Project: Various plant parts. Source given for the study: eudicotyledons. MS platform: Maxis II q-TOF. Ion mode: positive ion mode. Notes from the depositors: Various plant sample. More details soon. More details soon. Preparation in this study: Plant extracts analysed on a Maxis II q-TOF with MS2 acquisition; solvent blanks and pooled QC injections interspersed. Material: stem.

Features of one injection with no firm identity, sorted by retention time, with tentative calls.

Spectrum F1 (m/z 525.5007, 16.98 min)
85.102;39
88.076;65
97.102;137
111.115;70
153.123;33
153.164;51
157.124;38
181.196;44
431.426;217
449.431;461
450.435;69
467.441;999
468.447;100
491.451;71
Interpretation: Ion formula C32H65N2O3+; adduct and structure open. This ion alone may not settle the call. Some main peaks are unassigned, so the spectrum may be mixed.

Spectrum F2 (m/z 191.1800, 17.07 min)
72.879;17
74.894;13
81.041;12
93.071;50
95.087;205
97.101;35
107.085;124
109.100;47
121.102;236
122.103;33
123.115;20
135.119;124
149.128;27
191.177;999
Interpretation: Fragments with one fitting formula: 107.085 C8H11+, 97.101 C7H13+, 93.071 C7H9+. No formula scored well. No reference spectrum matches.

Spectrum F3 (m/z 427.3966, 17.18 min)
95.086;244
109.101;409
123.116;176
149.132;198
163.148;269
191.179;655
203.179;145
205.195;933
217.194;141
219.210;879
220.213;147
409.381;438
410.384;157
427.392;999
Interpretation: Likely formula C30H50O ([M+H]+, ion C30H51O+). Class: Prenol lipids.
Fragment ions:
  427.392 precursor
  409.381 C30H49+ (loss of H2O)
  219.210 C16H27+
  217.194 C16H25+
  205.195 C15H25+
  203.179 C15H23+
  191.179 C14H23+
  109.101 C8H13+
  95.086 C7H11+

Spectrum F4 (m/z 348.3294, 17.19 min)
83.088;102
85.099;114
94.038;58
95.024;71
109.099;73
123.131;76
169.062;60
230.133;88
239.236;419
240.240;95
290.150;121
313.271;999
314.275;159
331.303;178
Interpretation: Mass differences fit NH3 to 331.303. Fragments with one fitting formula: 95.024 C4H3N2O+. No formula scored well. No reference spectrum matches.

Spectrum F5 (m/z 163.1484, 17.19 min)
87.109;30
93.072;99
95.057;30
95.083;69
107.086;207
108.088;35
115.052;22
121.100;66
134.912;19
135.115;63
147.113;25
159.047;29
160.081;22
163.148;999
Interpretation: Ion formula C12H19+; adduct and structure open.

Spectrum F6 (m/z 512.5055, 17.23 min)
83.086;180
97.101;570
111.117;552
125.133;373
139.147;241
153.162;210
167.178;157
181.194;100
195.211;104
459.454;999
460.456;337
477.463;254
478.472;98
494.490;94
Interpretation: Likely formula C32H62O3 ([M+NH4]+, ion C32H66NO3+).
Fragment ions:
  494.490 C32H64NO2+ (loss of H2O)
  477.463 C32H61O2+ (loss of H2O + NH3)
  459.454 C32H59O+ (loss of 2 H2O + NH3)
  195.211 C14H27+
  181.194 C13H25+
  167.178 C12H23+
  139.147 C10H19+
  125.133 C9H17+
  111.117 C8H15+
  97.101 C7H13+
  83.086 C6H11+

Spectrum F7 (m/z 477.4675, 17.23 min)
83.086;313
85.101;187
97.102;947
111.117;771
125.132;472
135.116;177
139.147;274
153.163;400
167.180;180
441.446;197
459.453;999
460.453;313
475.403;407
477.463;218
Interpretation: Tentatively the lipid FA 32:2 (C32H60O2, [M+H]+).
Fragment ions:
  477.463 precursor
  459.453 C32H59O+ (loss of H2O)
  441.446 C32H57+ (loss of 2 H2O)
  167.180 C12H23+
  153.163 C11H21+
  139.147 C10H19+
  125.132 C9H17+
  111.117 C8H15+
  97.102 C7H13+
  85.101 C6H13+
  83.086 C6H11+

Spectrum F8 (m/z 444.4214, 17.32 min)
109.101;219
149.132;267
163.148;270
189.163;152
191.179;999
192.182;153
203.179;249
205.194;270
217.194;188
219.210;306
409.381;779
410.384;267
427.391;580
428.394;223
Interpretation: Likely formula C30H50O ([M+NH4]+, ion C30H54NO+). This scan alone may not settle the call.
Fragment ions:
  427.391 C30H51O+ (loss of NH3)
  409.381 C30H49+ (loss of H2O + NH3)
  219.210 C16H27+
  217.194 C16H25+
  205.194 C15H25+
  203.179 C15H23+
  191.179 C14H23+
  189.163 C14H21+
  109.101 C8H13+
